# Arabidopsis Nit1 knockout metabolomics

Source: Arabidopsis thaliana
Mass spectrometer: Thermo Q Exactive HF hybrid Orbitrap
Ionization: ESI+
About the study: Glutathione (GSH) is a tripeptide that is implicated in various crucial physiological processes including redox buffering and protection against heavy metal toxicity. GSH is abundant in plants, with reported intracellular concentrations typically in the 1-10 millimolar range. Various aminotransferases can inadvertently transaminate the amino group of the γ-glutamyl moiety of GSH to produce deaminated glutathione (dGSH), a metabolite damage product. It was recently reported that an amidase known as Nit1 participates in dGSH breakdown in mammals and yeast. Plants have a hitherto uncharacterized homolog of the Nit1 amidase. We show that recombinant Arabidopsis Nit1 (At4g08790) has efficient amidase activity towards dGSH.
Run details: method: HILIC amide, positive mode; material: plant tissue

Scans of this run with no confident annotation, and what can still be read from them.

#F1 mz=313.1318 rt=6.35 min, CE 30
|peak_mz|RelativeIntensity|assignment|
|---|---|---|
|151.0789|100|C6H15O2S+ (loss of C6H10O5)|
|133.0683|26|C6H13OS+ (loss of C6H12O6)|
|69.0701|23|C5H9+|
|87.0806|13|C5H11O+|
|196.0643|5||
|150.0552|3||
Interpretation: C12H25O7S+; most likely C12H24O7S as [M+H]+. No structure assigned.
Candidates for C12H24O7S [M+H]+, with the chance of each: C[S+]([O-])CCCCCOC1OC(CO)C(O)C(O)C1O (in silico) 14%; other 86%

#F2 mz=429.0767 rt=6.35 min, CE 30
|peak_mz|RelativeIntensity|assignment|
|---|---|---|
|234.0200|100|C6H13KNO4S+ (loss of C6H13NO4S)|
Interpretation: Best ion formula, uncertain: C12H26KN2O8S2+. Another ion of the same compound would help confirm this.

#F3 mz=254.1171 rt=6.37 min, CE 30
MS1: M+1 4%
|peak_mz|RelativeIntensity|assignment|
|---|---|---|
|59.0607|100|C2H7N2+ (loss of C6H13NO4S)|
Interpretation: Best ion formula, uncertain: C8H20N3O4S+. This scan alone may not settle the call.

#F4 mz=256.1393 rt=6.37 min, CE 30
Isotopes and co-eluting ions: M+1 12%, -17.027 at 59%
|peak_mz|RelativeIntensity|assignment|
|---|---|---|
|85.0286|100|C4H5O2+ (loss of C5H17NO5)|
|145.0497|87|C6H9O4+ (loss of C3H13NO3)|
|127.0391|38|C6H7O3+ (loss of C3H15NO4)|
|163.0603|35|C6H11O5+ (loss of C3H11NO2)|
|59.0607|25||
|97.0286|17|C5H5O2+ (loss of C4H17NO5)|
|91.0393|11|C3H7O3+ (loss of C6H15NO4)|
|239.1138|7|C9H19O7+ (loss of NH3)|
|61.0288|7|C2H5O2+ (loss of C7H17NO5)|
|109.0283|7|C6H5O2+ (loss of C3H17NO5)|
|69.0336|6|C4H5O+ (loss of C5H17NO6)|
|60.0561|5||
|73.0287|4|C3H5O2+ (loss of C6H17NO5)|
|99.0445|4|C5H7O2+ (loss of C4H15NO5)|
|196.0645|3||
Interpretation: Tentatively 2-Hydroxypropyl beta-D-glucopyranoside, CC(O)COC1OC(CO)C(O)C(O)C1O or a related isomer (C9H18O7, [M+NH4]+). Class: Organooxygen compounds.
Candidates for C9H18O7 [M+NH4]+, with the chance of each: 2-Hydroxypropyl beta-D-glucopyranoside, CC(O)COC1OC(CO)C(O)C(O)C1O 24%; other 76%

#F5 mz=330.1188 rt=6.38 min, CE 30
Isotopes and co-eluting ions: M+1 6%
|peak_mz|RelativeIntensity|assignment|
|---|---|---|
|150.0552|100|C8H8NO2+ (loss of C6H12O6)|
|168.0657|72|C8H10NO3+ (loss of C6H10O5)|
Interpretation: C14H20NO8+; most likely C14H19NO8 as [M+H]+. No structure assigned.

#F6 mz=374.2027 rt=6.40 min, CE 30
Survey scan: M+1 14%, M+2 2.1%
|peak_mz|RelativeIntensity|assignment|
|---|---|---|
|195.1230|100|C8H19O5+ (loss of C6H13NO5)|
|89.0599|37|C4H9O2+|
|133.0861|20|C6H13O3+|
|177.1124|4|C8H17O4+ (loss of C6H15NO6)|
|107.0704|4|C4H11O3+|
|151.0966|4||
|85.0286|3||
Interpretation: Tentatively OCCOCCOCCOCCOC1OC(CO)C(O)C(O)C1O or a related isomer (C14H28O10, [M+NH4]+).
Candidates for C14H28O10 [M+NH4]+, with the chance of each: OCCOCCOCCOCCOC1OC(CO)C(O)C(O)C1O 69%; other 31%

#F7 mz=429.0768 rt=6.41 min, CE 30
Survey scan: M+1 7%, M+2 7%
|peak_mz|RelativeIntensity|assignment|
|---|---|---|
|234.0200|100|C6H13KNO4S+ (loss of C6H13NO4S)|
Interpretation: Best ion formula, uncertain: C12H26KN2O8S2+. Another ion of the same compound would help confirm this.

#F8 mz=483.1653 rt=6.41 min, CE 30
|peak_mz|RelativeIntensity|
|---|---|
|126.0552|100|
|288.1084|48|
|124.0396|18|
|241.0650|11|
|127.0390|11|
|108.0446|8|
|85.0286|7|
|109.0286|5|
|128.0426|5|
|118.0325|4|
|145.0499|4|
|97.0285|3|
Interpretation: Low-mass fragments fit 127.0390 C6H7O3+, 126.0552 C6H8NO2+, 124.0396 C6H6NO2+, 108.0446 C6H6NO+, 85.0286 C4H5O2+. Tentative formulas, best first: C18H31N2O11S+, score 0.14. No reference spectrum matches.

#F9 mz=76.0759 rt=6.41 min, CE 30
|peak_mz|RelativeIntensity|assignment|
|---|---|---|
|58.0655|100|C3H8N+ (loss of H2O)|
|76.0759|8|precursor|
Interpretation: [M+H]+ of C3H9NO, probably 1-Amino-2-propanol, CC(O)CN.
Candidates for C3H9NO [M+H]+, with the chance of each: 1-Amino-2-propanol, CC(O)CN 73%; 3-Amino-1-propanol, NCCCO 8%; Alaninol, CC(N)CO 6%; other 13%

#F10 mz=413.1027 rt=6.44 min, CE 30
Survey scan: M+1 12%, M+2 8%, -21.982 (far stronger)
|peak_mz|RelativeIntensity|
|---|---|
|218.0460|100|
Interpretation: Tentatively MES, O=S(=O)(O)CCN1CCOCC1 or a related isomer (C6H13NO4S, [2M+Na]+). Another ion of the same compound would help confirm this.

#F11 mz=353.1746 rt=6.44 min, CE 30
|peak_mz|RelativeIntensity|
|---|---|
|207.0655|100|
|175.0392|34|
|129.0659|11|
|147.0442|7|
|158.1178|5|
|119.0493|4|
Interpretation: Low-mass fragments fit 158.1178 C8H16NO2+, 129.0659 C5H9N2O2+. Tentative formulas, best first: C22H25O4+, score 0.28; C14H29N2O6S+, score 0.08. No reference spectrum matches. The spectrum may be mixed.

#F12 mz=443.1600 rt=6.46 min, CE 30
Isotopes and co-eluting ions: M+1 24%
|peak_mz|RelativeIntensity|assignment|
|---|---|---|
|443.1598|100|precursor|
|281.1070|78|C12H17N4O2S+ (loss of C6H10O5)|
|122.0714|71|C6H8N3+|
|123.0792|23|C6H9N3+•|
|81.0449|3||
Interpretation: Best ion formula, uncertain: C18H27N4O7S+.
Candidates for C18H26N4O7S [M+H]+, with the chance of each: Cc1ncc(Cn2c(C)c(CCOC3OC(CO)C(O)C(O)C3O)sc2=O)c(N)n1 (in silico) 17%; other 83%

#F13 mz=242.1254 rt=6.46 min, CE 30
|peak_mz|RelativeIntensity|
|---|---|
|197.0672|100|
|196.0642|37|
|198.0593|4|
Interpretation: Composition C8H21N2O4S+; not identified further. The selected precursor is its M+1 isotope peak.

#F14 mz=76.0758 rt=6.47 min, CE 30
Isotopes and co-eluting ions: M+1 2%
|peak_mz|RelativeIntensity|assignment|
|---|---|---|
|58.0655|100|C3H8N+ (loss of H2O)|
|76.0758|8|precursor|
|59.0495|3||
Interpretation: [M+H]+ of C3H9NO, probably 1-Amino-2-propanol, CC(O)CN. Class: Organonitrogen compounds.
Candidates for C3H9NO [M+H]+, with the chance of each: 1-Amino-2-propanol, CC(O)CN 73%; 3-Amino-1-propanol, NCCCO 8%; Alaninol, CC(N)CO 6%; other 13%

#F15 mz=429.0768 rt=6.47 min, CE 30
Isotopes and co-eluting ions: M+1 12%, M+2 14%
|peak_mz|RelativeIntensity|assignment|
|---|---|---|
|234.0201|100|C6H13KNO4S+ (loss of C6H13NO4S)|
Interpretation: Best ion formula, uncertain: C12H26KN2O8S2+. Another ion of the same compound would help confirm this.

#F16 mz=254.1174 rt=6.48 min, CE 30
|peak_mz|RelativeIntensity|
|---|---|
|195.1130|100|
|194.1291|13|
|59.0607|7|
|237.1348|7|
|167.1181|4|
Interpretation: Best ion formula, uncertain: C8H20N3O4S+. This scan alone may not settle the call. The spectrum may be mixed.
